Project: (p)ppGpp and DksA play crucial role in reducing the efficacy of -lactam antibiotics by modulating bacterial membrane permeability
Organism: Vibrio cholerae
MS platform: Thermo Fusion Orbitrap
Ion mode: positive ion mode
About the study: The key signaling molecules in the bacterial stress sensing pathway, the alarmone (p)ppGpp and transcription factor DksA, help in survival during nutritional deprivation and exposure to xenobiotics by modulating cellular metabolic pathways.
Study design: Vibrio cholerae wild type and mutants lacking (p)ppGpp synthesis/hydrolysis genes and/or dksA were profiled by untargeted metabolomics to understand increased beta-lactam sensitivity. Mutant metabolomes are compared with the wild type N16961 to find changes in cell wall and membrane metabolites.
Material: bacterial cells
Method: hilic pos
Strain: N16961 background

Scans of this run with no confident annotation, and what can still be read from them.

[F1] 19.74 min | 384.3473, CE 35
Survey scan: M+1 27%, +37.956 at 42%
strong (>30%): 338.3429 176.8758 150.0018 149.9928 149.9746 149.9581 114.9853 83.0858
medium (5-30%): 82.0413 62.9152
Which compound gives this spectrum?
C23H46NO3+; most likely C23H45NO3 as [M+H]+. No structure assigned. Much of the strong signal is not assigned to this ion.

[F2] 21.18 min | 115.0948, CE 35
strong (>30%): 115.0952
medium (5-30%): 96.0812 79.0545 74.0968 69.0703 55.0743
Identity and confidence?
[M+H]+ of C6H11NO; best candidate, uncertain: Caprolactam, OC1=NCCCCC1. What was isolated is the M+1 isotope of that ion. The spectrum may be mixed.

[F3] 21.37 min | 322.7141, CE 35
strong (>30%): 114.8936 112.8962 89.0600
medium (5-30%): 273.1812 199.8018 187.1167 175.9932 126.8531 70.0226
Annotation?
Likely inorganic or metal-containing ion.

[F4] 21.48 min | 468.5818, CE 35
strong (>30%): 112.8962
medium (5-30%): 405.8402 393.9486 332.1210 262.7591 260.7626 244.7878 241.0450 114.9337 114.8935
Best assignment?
Likely inorganic or metal-containing ion.

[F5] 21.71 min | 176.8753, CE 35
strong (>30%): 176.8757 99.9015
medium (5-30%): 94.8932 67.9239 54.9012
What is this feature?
Likely inorganic or metal-containing ion.

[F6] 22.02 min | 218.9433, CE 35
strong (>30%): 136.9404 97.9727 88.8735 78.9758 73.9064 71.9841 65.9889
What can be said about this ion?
Likely inorganic or metal-containing ion.
